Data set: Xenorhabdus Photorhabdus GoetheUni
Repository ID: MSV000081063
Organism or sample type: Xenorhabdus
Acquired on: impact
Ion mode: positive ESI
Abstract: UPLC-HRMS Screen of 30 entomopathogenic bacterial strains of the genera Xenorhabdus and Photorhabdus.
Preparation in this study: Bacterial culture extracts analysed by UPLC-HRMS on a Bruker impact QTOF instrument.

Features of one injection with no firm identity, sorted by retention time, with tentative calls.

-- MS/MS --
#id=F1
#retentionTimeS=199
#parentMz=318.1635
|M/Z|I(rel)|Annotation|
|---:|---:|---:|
|120.0797|520|C8H10N+|
|125.0692|309|C6H9N2O+|
|129.1004|640|C6H13N2O+|
|130.0494|270|C5H8NO3+|
|130.0637|497|C9H8N+|
|130.0838|311|C6H12NO2+|
|147.1117|380|C6H15N2O2+|
|153.1026|352|C8H13N2O+|
|181.0974|516|C9H13N2O2+|
|199.1153|528||
|217.1324|245||
|227.1173|572||
|244.1651|497|C11H22N3O3+ (loss of C2H2O3)|
|300.1711|999||
Call: Ion formula probably C13H24N3O6+. Estimated probability 0.60.

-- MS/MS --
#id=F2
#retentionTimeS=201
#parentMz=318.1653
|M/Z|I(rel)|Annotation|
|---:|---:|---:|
|120.0801|880|C8H10N+|
|125.0693|644|C6H9N2O+|
|129.1009|487|C6H13N2O+|
|130.0636|274|C9H8N+|
|130.0855|609|C6H12NO2+|
|147.1118|377|C6H15N2O2+|
|153.1003|415|C8H13N2O+|
|181.0957|425|C9H13N2O2+|
|199.1151|535||
|227.1173|488||
|244.1655|879|C11H22N3O3+ (loss of C2H2O3)|
|255.1137|429||
|286.1653|331||
|300.1717|999||
Call: Ion formula probably C13H24N3O6+. Estimated probability 0.60.

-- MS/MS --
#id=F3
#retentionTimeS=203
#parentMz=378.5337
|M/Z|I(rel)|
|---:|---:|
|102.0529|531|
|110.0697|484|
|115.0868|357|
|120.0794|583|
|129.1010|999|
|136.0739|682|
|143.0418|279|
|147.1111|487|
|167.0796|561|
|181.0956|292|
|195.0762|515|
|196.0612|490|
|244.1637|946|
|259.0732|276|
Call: By mass alone: 115.0868 C5H11N2O+, 102.0529 C4H8NO2+. Formula: undetermined. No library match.

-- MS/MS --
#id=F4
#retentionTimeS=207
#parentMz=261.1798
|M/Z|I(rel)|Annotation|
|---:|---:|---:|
|102.0889|548|C5H12NO+|
|107.0466|189|C7H7O+|
|110.0705|270||
|115.0844|212|C5H11N2O+|
|120.0782|304|C8H10N+|
|130.0640|507|C9H8N+|
|136.0754|201|C8H10NO+|
|144.1009|999|C7H14NO2+|
|156.0789|199||
|183.0906|390||
|183.1485|175|C10H19N2O+ (loss of C2H6O3)|
|184.1575|170||
|244.1661|201||
|261.1827|202||
Call: Likely formula C12H24N2O4 ([M+H]+, ion C12H25N2O4+). Likely class: Carboxylic acids and derivatives. This scan alone may not settle the call. Estimated probability 0.75.

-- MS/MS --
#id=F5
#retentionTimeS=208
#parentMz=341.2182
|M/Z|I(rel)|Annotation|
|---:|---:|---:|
|101.1058|88|C5H13N2+|
|110.0695|125|C5H8N3+|
|115.0855|113|C5H11N2O+|
|129.1007|999|C6H13N2O+|
|130.0848|160|C6H12NO2+|
|136.0742|110|C8H10NO+|
|143.1169|203|C7H15N2O+|
|147.0762|111|C5H11N2O3+|
|147.1127|124|C6H15N2O2+|
|181.0966|89|C9H13N2O2+|
|226.1548|131||
|227.1008|112|C10H15N2O4+|
|244.1297|181|C15H18NO2+ (loss of CH11N3O2)|
|244.1657|414||
Call: Ion formula probably C16H29N4O4+. Estimated probability 0.59.
Possible structures for C16H28N4O4 [M+H]+ (probability): Pro-Lys-Pro, NCCCCC(NC(=O)C1CCCN1)C(=O)N1CCCC1C(=O)O: 0.07 | prolylprolyllysine, NCCCCC(NC(=O)C1CCCN1C(=O)C1CCCN1)C(=O)O: 0.03 | none of these: 0.90

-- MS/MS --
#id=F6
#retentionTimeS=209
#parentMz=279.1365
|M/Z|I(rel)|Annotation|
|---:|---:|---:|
|103.0197|765|C4H7OS+|
|110.0699|279||
|120.0791|999|C8H10N+|
|129.1018|313|C6H13N2O+|
|130.0848|874|C6H12NO2+|
|144.1006|521|C7H14NO2+|
|148.0415|292|C5H10NO2S+|
|158.0989|239|C8H16NS+|
|168.1024|252||
|181.0957|223|C9H13N2O2+ (loss of C2H10O2S)|
|201.0466|438||
|216.1041|335|C10H18NO2S+ (loss of CH5NO2)|
|244.1637|236||
|262.1083|215|C11H20NO4S+ (loss of NH3)|
Call: Ion formula probably C11H23N2O4S+. Estimated probability 0.55.

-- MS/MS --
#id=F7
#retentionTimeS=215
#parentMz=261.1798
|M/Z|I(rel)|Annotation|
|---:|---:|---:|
|95.0474|109|C6H7O+|
|102.0895|290|C5H12NO+|
|120.0802|76|C8H10N+|
|124.0735|73|C7H10NO+|
|129.1009|267|C6H13N2O+|
|130.0631|255|C9H8N+|
|130.0841|75|C6H12NO2+|
|132.1007|199|C6H14NO2+|
|144.1009|999|C7H14NO2+|
|145.1033|99||
|172.0972|72||
|183.0905|101||
|244.1642|93||
|261.1797|121|C12H25N2O4+ precursor|
Call: Likely formula C12H24N2O4 ([M+H]+, ion C12H25N2O4+). Likely class: Carboxylic acids and derivatives. Estimated probability 0.81.

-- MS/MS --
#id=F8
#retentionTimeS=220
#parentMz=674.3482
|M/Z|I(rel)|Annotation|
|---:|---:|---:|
|143.1165|37||
|147.0752|112|C5H11N2O3+|
|171.1122|29||
|227.1026|43||
|233.1278|147||
|234.1302|26||
|244.1289|999||
|245.1323|96||
|261.1222|87||
|268.1658|66||
|407.1923|45||
|504.2452|273||
|505.2478|103||
|674.3500|81|C32H48N7O9+ precursor|
Call: [M+H]+ of C32H47N7O9; a weak lead is CC(N)C(=O)NC(C(=O)N1CCCC1C(=O)NC(Cc1ccc(O)cc1)C(=O)N1CCCC1C(=O)NC(CCC(N)=O)C(=O)O)C(C)C or something close to it. Estimated probability 0.51.
Possible structures for C32H47N7O9 [M+H]+ (probability): CC(N)C(=O)NC(C(=O)N1CCCC1C(=O)NC(Cc1ccc(O)cc1)C(=O)N1CCCC1C(=O)NC(CCC(N)=O)C(=O)O)C(C)C: 0.51 | none of these: 0.49

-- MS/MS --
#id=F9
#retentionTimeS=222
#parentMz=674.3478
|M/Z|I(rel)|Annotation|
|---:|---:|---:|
|143.1171|23||
|147.0750|83|C5H11N2O3+|
|227.1034|26||
|233.1286|111||
|234.1299|17||
|244.1287|999||
|245.1323|106||
|261.1231|81||
|268.1658|59||
|407.1909|30||
|431.2284|21||
|504.2444|292||
|505.2469|88||
|674.3528|64||
Call: [M+H]+ of C32H47N7O9; a weak lead is CC(N)C(=O)NC(C(=O)N1CCCC1C(=O)NC(Cc1ccc(O)cc1)C(=O)N1CCCC1C(=O)NC(CCC(N)=O)C(=O)O)C(C)C or something close to it. Estimated probability 0.51.
Possible structures for C32H47N7O9 [M+H]+ (probability): CC(N)C(=O)NC(C(=O)N1CCCC1C(=O)NC(Cc1ccc(O)cc1)C(=O)N1CCCC1C(=O)NC(CCC(N)=O)C(=O)O)C(C)C: 0.51 | none of these: 0.49

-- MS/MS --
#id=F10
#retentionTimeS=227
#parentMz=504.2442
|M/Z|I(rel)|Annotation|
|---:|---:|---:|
|98.0589|128|C5H8NO+|
|129.1014|342|C6H13N2O+|
|136.0734|236|C8H10NO+|
|143.1169|163|C7H15N2O+|
|147.0756|299|C5H11N2O3+|
|171.1103|139|C8H15N2O2+|
|195.0779|145|C14H11O+|
|197.1280|203|C10H17N2O2+|
|213.1274|310|C15H17O+|
|226.1192|160|C15H16NO+|
|233.1284|189||
|244.1298|999|C15H18NO2+|
|245.1328|180||
|263.1086|180||
Call: Likely formula C24H33N5O7 ([M+H]+, ion C24H34N5O7+). Likely class: Polypeptides. This scan alone may not settle the call. Estimated probability 0.85.
Possible structures for C24H33N5O7 [M+H]+ (probability): NC(=O)CCC(NC(=O)C1CCCN1C(=O)C(Cc1ccc(O)cc1)NC(=O)C1CCCN1)C(=O)O (in silico): 0.17 | none of these: 0.83

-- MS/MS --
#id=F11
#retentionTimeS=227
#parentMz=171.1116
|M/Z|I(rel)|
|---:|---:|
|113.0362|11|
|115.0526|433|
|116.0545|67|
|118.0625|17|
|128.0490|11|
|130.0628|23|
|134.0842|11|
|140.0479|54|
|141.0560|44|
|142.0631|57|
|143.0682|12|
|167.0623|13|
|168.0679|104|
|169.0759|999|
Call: Ion formula probably C8H15N2O2+. Some main peaks are unassigned, so the spectrum may be mixed.

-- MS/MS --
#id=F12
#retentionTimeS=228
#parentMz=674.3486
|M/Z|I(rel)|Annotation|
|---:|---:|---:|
|143.1164|37||
|147.0750|104|C5H11N2O3+|
|171.1128|27||
|227.1026|27||
|233.1280|124||
|244.1287|999||
|245.1324|124||
|261.1231|71||
|268.1655|60||
|407.1919|39||
|431.2280|26||
|504.2447|282||
|505.2470|69||
|674.3492|64|C32H48N7O9+ precursor|
Call: [M+H]+ of C32H47N7O9; a weak lead is CC(N)C(=O)NC(C(=O)N1CCCC1C(=O)NC(Cc1ccc(O)cc1)C(=O)N1CCCC1C(=O)NC(CCC(N)=O)C(=O)O)C(C)C or something close to it. Estimated probability 0.51.
Possible structures for C32H47N7O9 [M+H]+ (probability): CC(N)C(=O)NC(C(=O)N1CCCC1C(=O)NC(Cc1ccc(O)cc1)C(=O)N1CCCC1C(=O)NC(CCC(N)=O)C(=O)O)C(C)C: 0.51 | none of these: 0.49

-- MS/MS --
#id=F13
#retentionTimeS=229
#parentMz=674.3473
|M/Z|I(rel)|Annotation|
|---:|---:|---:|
|143.1169|29||
|147.0753|110|C5H11N2O3+|
|171.1125|21||
|227.1023|30||
|233.1281|119||
|244.1289|999||
|245.1315|112||
|261.1237|82||
|268.1651|57||
|407.1922|35||
|431.2287|21||
|504.2448|332||
|505.2478|84||
|674.3503|70|C32H48N7O9+ precursor|
Call: [M+H]+ of C32H47N7O9; a weak lead is CC(N)C(=O)NC(C(=O)N1CCCC1C(=O)NC(Cc1ccc(O)cc1)C(=O)N1CCCC1C(=O)NC(CCC(N)=O)C(=O)O)C(C)C or something close to it. Estimated probability 0.51.
Possible structures for C32H47N7O9 [M+H]+ (probability): CC(N)C(=O)NC(C(=O)N1CCCC1C(=O)NC(Cc1ccc(O)cc1)C(=O)N1CCCC1C(=O)NC(CCC(N)=O)C(=O)O)C(C)C: 0.51 | none of these: 0.49

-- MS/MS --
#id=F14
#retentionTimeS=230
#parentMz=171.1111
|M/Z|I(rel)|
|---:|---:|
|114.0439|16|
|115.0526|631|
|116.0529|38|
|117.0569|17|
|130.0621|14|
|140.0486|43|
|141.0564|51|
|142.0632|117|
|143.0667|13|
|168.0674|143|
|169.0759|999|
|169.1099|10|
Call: Ion formula probably C8H15N2O2+. Some main peaks are unassigned, so the spectrum may be mixed.

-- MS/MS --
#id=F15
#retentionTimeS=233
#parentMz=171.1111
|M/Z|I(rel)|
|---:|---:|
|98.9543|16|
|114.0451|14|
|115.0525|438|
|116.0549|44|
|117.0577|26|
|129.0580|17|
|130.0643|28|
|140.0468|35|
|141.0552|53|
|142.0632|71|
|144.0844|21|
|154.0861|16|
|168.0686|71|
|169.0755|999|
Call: Ion formula probably C8H15N2O2+. Some main peaks are unassigned, so the spectrum may be mixed.

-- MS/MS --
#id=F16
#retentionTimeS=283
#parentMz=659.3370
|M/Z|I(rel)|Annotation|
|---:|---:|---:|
|120.0791|157|C8H10N+|
|129.1004|197|C6H13N2O+|
|200.1396|160||
|217.1330|287|C13H17N2O+|
|244.1301|142||
|245.1128|999||
|246.1147|157||
|314.1720|245||
|427.2544|410||
|428.2583|684||
|429.2616|168||
|489.2336|364||
|657.3216|422||
|659.3418|180||
Call: Ion formula probably C30H48N6NaO9+. This ion alone may not settle the call. Estimated probability 0.80.

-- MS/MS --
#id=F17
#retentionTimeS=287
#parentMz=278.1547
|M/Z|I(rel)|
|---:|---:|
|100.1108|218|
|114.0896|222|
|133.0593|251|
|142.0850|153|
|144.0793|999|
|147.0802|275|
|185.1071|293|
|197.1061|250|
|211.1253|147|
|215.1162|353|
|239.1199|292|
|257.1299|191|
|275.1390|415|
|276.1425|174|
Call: By mass alone: 100.1108 C6H14N+. Formula: undetermined. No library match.

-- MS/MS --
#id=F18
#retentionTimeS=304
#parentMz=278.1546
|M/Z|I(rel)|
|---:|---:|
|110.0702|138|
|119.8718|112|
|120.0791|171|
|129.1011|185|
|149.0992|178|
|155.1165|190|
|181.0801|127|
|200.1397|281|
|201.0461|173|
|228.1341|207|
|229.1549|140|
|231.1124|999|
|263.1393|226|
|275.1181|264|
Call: Tentative formulas, best first: C19H20NO+ 0.51. If right, neutral C19H19NO, [M+H]+. If C19H20NO+: peaks explained: 231.1124 C18H15+, 228.1341 C15H18NO+, 120.0791 C8H10N+. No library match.

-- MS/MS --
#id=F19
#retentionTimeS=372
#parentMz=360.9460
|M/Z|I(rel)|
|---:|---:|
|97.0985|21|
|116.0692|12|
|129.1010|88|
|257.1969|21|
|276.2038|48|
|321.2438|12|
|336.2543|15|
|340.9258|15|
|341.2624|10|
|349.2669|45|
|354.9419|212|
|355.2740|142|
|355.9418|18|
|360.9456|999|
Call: By mass alone: 116.0692 C5H10NO2+, 97.0985 C7H13+. Formula: undetermined. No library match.

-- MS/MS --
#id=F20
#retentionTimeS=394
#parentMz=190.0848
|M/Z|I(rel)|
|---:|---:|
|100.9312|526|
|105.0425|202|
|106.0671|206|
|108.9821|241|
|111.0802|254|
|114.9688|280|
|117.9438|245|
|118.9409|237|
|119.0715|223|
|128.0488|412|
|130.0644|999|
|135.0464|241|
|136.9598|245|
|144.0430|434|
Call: Likely formula C11H11NO2 ([M+H]+, ion C11H12NO2+). Some main peaks are unassigned, so the spectrum may be mixed.

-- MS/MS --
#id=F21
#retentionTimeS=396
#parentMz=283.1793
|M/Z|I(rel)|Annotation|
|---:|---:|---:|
|95.0828|91|C7H11+|
|96.0780|65|C6H10N+|
|97.0989|55|C7H13+|
|105.0682|186|C8H9+|
|111.0902|58|C6H11N2+|
|121.0996|66|C9H13+|
|123.0782|89|C8H11O+|
|129.1010|558|C6H13N2O+|
|130.0645|65|C9H8N+|
|134.0947|999|C9H12N+|
|153.9946|154||
|157.0778|81||
|172.0055|78||
|250.1564|55||
Call: Likely formula C18H22N2O ([M+H]+, ion C18H23N2O+). Estimated probability 0.87.

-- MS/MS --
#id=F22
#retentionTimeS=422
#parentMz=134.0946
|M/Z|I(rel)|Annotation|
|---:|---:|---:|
|95.0463|55||
|102.0446|49||
|103.0523|167|C8H7+ (loss of CH5N)|
|104.0483|269|C7H6N+ (loss of C2H6)|
|105.0422|63||
|115.0525|123||
|117.0567|156||
|118.0630|999|C8H8N+ (loss of CH4)|
|119.0714|974||
|120.0437|69||
|120.0756|30||
|130.0633|36||
|132.0802|46||
|134.0948|157|C9H12N+ precursor|
Call: Composition C9H12N+; not identified further. Estimated probability 1.00.
Possible structures for C9H13NO [M+H-H2O]+ (probability): Halostachine, CNCC(O)c1ccccc1: 0.30 | none of these: 0.70

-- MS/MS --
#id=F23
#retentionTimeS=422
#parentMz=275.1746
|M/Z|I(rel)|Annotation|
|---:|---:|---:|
|95.0832|53|C7H11+|
|105.0420|51|C6H5N2+|
|105.0719|80||
|115.0520|53|C9H7+|
|117.0688|83|C9H9+|
|120.0792|68|C8H10N+|
|129.1006|123|C6H13N2O+|
|130.0649|49|C9H8N+|
|134.0948|118|C9H12N+|
|144.0789|999|C10H10N+|
|159.0924|145||
|162.0901|64|C10H12NO+|
|201.0449|71||
|230.0951|55||
Call: Likely formula C16H22N2O2 ([M+H]+, ion C16H23N2O2+). This scan alone may not settle the call. Estimated probability 0.77.

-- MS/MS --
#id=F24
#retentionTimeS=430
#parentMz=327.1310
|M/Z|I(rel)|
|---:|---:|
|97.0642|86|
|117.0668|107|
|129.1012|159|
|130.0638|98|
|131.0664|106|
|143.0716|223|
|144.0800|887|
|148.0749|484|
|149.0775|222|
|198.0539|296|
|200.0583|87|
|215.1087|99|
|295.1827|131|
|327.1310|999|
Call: By mass alone: 144.0800 C10H10N+. Formula: undetermined. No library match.

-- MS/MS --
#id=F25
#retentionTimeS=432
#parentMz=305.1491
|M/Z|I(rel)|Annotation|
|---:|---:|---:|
|103.0523|22||
|106.0638|124|C7H8N+|
|118.0634|35||
|120.0793|75|C8H10N+|
|130.0639|837|C9H8N+|
|131.0668|83||
|136.0747|51|C8H10NO+|
|142.0854|25||
|146.0595|22||
|148.0745|999|C9H10NO+|
|149.0779|96||
|158.0605|87||
|176.0705|29||
|184.0972|46||
Call: Ion formula probably C16H21N2O4+. Estimated probability 0.59.

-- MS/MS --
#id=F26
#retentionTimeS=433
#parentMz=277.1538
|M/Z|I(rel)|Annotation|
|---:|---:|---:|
|105.0680|176|C8H9+|
|106.0628|136|C7H8N+|
|115.0515|93|C9H7+|
|129.1032|247||
|130.0637|999|C9H8N+|
|130.0845|199|C6H12NO2+|
|131.0673|340||
|143.0716|156||
|144.0797|939|C10H10N+|
|145.0830|226||
|148.0753|967|C9H10NO+|
|157.1017|93||
|164.0940|137||
|201.0450|269||
Call: Ion formula probably C15H21N2O3+. Estimated probability 0.60.

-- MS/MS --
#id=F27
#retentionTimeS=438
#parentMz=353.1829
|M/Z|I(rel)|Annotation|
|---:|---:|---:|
|95.0837|72|C7H11+|
|100.0720|84||
|129.0973|79||
|133.0818|84||
|144.0780|121|C10H10N+|
|154.1573|73||
|223.0869|92|C14H11N2O+|
|291.1806|157||
|307.1782|999|C20H23N2O+ (loss of CH2O2)|
|308.1795|123||
|317.1592|87|C21H21N2O+ (loss of 2 H2O)|
|335.1742|332|C21H23N2O2+ (loss of H2O)|
|336.1733|68||
|353.1802|172|C21H25N2O3+ precursor|
Call: Likely formula C21H24N2O3 ([M+H]+, ion C21H25N2O3+). Estimated probability 0.83.

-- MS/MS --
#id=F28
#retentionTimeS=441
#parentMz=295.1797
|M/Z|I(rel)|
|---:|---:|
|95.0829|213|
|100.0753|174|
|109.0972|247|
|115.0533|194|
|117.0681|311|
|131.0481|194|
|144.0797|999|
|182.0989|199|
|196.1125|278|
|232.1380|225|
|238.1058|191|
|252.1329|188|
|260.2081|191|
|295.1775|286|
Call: Ion formula probably C19H23N2O+.

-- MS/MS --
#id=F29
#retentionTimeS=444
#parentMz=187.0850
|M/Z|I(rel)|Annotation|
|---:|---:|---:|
|97.9675|223||
|100.9315|193||
|115.0523|543|C9H7+ (loss of C2H4N2O)|
|117.0564|283||
|117.0687|199|C9H9+ (loss of C2H2N2O)|
|117.9773|121||
|126.9660|233||
|127.9759|139||
|128.9373|194||
|130.0634|176|C9H8N+ (loss of C2H3NO)|
|143.0711|568||
|144.0789|999|C10H10N+ (loss of HNCO)|
|145.0833|190||
|155.0597|151|C10H7N2+ (loss of CH4O)|
Call: Likely formula C11H10N2O ([M+H]+, ion C11H11N2O+). Estimated probability 0.89.
Possible structures for C11H10N2O [M+H]+ (probability): 3-(2-isocyanatoethyl)-1H-indole, O=C=NCCc1c[nH]c2ccccc12: 0.11 | none of these: 0.89
